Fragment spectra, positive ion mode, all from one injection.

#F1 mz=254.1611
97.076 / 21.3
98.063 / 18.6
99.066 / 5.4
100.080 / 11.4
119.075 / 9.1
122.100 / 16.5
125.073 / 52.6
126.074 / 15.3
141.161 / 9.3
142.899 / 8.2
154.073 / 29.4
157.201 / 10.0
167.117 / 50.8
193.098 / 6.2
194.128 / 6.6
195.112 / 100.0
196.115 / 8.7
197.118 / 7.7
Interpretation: Ion formula probably C10H24NO6+. The call may need more than this one scan. Some main peaks are unassigned, so the spectrum may be mixed. Retention time: 0.8 min.

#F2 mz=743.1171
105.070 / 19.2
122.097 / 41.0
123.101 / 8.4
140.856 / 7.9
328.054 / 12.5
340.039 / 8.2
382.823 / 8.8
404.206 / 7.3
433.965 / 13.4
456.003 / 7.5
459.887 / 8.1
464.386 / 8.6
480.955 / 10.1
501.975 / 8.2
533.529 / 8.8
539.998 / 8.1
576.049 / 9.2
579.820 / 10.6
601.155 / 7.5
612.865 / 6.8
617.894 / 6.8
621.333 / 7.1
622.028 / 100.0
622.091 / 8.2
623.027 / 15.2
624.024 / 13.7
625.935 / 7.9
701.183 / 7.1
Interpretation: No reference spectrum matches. No formula scored well. Small ions: 122.097 C8H12N+, 105.070 C8H9+. Retention time: 1.1 min.

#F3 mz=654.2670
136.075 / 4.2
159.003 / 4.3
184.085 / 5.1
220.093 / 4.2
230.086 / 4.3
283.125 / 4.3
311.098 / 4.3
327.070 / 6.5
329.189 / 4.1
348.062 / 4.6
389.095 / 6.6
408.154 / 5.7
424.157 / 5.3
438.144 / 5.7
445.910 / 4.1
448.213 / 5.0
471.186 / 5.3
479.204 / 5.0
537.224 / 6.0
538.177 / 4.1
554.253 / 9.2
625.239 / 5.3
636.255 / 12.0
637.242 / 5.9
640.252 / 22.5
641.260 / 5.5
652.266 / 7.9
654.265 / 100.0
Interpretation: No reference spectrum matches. Tentative formulas, best first: C31H45NO12P+ (94% of fragment height); C33H40N3O11+ (94% of fragment height). Under C31H45NO12P+: main product ions: 640.252 C30H43NO12P+, 637.242 C31H42O12P+, 636.255 C31H43NO11P+, 625.239 C30H42O12P+, 554.253 C27H41NO9P+, 537.224 C27H38O9P+, 448.213 C20H35NO8P+, 348.062 C16H15NO6P+, 136.075 C8H10NO+. Neutral losses: NH3 to 637.242, H2O to 636.255. Retention time: 3.0 min.

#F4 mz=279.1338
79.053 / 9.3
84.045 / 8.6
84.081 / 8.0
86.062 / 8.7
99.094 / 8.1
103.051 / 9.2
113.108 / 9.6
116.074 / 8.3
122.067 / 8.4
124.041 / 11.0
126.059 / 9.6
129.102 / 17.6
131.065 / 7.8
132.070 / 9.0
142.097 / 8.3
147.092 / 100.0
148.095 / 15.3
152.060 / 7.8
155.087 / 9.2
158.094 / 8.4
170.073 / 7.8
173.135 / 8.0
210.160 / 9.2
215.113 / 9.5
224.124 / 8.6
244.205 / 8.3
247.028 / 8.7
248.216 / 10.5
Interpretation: Ion formula probably C14H19N2O4+. Class: Nucleoside and nucleotide analogues. Estimated probability 0.69. Retention time: 3.0 min.
Ranked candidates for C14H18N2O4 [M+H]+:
alpha-ribazole, Cc1cc2ncn(C3OC(CO)C(O)C3O)c2cc1C 0.50
other 0.50
Peak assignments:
79.053 = C6H7+
84.045 = C4H6NO+
84.081 = C5H10N+
103.051 = C3H7N2O2+
113.108 = C6H13N2+
124.041 = C6H6NO2+
129.102 = C6H13N2O+
147.092 = C9H11N2+

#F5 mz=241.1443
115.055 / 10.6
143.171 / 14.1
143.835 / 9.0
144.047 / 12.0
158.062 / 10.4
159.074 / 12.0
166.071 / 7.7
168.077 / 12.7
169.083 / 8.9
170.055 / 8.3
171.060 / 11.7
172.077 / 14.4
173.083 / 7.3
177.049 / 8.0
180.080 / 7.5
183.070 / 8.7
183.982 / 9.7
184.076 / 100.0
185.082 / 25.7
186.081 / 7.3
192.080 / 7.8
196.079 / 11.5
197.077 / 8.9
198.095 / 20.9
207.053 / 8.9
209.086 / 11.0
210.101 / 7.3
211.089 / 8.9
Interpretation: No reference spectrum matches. No formula scored well. Retention time: 5.2 min.

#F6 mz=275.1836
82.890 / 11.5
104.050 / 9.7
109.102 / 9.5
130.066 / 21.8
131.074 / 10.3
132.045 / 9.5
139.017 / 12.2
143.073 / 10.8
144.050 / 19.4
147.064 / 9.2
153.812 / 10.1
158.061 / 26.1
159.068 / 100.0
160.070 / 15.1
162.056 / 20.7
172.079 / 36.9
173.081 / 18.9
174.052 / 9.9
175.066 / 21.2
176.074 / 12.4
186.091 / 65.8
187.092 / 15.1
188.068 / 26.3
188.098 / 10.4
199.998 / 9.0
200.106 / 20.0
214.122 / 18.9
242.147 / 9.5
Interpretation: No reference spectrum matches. No formula scored well. Small ions: 109.102 C8H13+. Retention time: 5.9 min.

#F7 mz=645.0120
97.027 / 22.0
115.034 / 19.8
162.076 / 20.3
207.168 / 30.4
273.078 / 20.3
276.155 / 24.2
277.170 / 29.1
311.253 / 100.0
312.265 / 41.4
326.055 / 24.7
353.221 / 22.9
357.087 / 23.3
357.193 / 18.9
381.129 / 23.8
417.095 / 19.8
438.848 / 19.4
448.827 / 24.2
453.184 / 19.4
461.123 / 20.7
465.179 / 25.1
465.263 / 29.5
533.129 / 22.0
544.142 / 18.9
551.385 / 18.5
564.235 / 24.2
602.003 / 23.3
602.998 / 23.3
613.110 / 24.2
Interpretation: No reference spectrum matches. No formula scored well. Neutral losses: C2H2O to 602.998, HNCO to 602.003. Retention time: 6.0 min.

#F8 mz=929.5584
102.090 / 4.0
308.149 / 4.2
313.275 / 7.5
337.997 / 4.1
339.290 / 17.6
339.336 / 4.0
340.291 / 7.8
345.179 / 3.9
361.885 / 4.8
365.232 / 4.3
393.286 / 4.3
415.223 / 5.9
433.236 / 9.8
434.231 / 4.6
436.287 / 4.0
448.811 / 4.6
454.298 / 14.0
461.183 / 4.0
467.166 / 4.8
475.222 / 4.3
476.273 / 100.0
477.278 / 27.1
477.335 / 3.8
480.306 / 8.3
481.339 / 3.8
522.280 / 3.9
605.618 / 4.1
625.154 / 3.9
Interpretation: Ion formula probably C42H88N2NaO14P2+. Another ion of the same compound would help confirm this. Estimated probability 0.75. Retention time: 6.7 min.

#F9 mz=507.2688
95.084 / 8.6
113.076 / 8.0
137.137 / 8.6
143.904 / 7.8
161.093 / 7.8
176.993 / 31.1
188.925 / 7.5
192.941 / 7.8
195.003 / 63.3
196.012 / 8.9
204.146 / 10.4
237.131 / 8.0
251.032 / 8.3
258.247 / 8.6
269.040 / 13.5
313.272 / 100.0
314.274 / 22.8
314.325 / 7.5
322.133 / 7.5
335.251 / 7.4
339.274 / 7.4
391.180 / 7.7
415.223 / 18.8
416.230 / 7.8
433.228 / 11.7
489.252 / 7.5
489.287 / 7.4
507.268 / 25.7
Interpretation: A weak lead: LPG 16:0, C22H45O9P, [M+Na]+. Estimated probability 0.62. Retention time: 6.8 min.
Peak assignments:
195.003 = C3H9NaO6P+
237.131 = C10H21O6+
313.272 = C19H37O3+
507.268 = C22H45NaO9P+ (precursor)

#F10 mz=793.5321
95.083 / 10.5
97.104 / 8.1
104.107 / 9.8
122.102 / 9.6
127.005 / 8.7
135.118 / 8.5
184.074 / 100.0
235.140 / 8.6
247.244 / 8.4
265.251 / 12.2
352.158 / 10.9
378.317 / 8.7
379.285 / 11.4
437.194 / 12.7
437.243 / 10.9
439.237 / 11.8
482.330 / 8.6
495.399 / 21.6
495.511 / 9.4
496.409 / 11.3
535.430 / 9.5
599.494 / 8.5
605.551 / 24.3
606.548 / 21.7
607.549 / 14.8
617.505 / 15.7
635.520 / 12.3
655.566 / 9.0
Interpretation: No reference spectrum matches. No formula scored well. Small ions: 135.118 C10H15+, 104.107 C5H14NO+. Retention time: 8.6 min.

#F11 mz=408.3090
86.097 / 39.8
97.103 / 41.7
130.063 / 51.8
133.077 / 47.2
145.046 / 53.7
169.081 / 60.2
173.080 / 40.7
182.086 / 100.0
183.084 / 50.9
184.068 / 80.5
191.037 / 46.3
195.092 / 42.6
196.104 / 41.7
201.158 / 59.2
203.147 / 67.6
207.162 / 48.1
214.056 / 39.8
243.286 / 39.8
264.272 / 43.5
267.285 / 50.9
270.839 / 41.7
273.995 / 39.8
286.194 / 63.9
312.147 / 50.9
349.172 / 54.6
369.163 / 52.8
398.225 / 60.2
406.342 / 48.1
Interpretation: Ion formula probably C24H42NO4+. A better scan would help confirm this. Retention time: 9.0 min.

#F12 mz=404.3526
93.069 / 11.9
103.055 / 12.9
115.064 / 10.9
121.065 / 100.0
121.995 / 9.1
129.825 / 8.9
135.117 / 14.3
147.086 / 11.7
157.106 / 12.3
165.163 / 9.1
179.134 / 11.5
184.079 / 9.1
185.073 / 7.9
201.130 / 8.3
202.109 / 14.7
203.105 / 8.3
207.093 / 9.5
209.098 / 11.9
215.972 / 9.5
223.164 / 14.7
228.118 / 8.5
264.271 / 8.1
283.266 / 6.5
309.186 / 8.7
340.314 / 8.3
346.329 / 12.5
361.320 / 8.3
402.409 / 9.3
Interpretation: C26H46NO2+; most likely C26H45NO2 as [M+H]+. No structure assigned. Estimated probability 0.81. Retention time: 9.3 min.
Ranked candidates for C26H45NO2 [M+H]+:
N-[(4-methoxyphenyl)methyl]octadecanamide, CCCCCCCCCCCCCCCCCC(=O)NCc1ccc(OC)cc1 0.20
CCCCCCCCCCCCCCCCCC(=O)NCCc1cccc(O)c1 (in silico) 0.05
other 0.75
Peak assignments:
93.069 = C7H9+
103.055 = C8H7+
121.065 = C8H9O+
135.117 = C10H15+
165.163 = C12H21+
203.105 = C13H15O2+

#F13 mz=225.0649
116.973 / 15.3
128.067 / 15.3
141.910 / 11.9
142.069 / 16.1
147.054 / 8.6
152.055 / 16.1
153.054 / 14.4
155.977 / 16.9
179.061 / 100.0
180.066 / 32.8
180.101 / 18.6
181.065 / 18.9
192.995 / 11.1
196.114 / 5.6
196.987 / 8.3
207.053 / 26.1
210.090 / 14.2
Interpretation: [M+H]+ of C13H8N2O2; best candidate, uncertain: phenazine-1-carboxylic acid, O=C(O)c1cccc2nc3ccccc3nc12. Some main peaks are unassigned, so the spectrum may be mixed. Retention time: 10.5 min.

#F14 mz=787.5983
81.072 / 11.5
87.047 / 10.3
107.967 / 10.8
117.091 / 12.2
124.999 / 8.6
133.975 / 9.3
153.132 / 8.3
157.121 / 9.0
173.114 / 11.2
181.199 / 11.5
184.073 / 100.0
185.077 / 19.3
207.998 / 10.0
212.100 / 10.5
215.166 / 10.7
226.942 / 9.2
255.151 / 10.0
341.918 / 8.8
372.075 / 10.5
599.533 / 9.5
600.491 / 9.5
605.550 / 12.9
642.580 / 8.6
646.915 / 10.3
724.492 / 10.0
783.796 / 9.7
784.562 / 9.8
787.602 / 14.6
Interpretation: Ion formula probably C43H84N2O8P+. Retention time: 11.5 min.
Peak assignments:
117.091 = C6H13O2+
184.073 = C5H15NO4P+
642.580 = C42H76NO3+
787.602 = C43H84N2O8P+ (precursor)

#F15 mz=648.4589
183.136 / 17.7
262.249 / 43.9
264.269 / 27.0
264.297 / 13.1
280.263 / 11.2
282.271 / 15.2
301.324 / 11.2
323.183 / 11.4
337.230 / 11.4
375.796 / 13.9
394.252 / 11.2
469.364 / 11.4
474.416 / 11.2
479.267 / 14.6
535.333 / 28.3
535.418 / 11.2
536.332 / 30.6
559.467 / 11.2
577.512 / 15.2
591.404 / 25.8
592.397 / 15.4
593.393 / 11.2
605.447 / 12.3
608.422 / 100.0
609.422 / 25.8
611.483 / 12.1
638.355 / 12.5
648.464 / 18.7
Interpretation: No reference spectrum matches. No formula scored well. Neutral losses: C4H8 to 592.397. Retention time: 11.9 min.

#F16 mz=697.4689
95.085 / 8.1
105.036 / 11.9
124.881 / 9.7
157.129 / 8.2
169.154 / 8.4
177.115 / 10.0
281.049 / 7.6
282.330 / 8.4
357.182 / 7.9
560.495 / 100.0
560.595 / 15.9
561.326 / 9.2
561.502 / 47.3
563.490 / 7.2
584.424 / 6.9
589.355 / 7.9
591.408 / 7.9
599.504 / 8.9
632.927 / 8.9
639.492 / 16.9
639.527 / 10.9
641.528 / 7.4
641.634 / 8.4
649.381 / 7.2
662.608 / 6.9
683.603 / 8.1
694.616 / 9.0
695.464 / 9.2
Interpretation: Ion formula probably C42H65O8+. Estimated probability 0.54. Retention time: 12.6 min.
Peak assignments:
95.085 = C7H11+
591.408 = C38H55O5+

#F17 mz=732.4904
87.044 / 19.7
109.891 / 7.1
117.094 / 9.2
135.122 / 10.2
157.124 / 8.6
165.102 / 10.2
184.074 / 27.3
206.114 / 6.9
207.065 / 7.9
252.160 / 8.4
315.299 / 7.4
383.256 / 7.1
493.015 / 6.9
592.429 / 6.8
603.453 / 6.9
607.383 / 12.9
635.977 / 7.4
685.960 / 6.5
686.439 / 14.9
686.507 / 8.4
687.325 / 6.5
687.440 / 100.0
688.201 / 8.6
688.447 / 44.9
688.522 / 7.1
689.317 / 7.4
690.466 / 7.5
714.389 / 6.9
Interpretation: A weak lead: PC O-34:8, C42H70NO7P, [M+H]+. A better scan would help confirm this. Estimated probability 0.65. Retention time: 13.0 min.
Peak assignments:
87.044 = C4H7O2+
207.065 = C11H11O4+
252.160 = C14H22NO3+
592.429 = C31H63NO7P+
603.453 = C37H64O4P+
687.440 = C40H64O7P+ loss of C2H7N

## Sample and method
Species named by the depositors: Homo sapiens
MS platform: maXis
Preparation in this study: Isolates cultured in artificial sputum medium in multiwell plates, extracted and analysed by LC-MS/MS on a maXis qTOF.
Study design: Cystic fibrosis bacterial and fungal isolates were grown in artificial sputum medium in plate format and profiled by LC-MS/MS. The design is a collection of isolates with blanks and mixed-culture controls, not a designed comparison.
Sample: medium: artificial sputum medium; material: culture
Study: CF Strains ASM Media
Keywords: Cystic Fibrosis, isolates, pathogen
Repository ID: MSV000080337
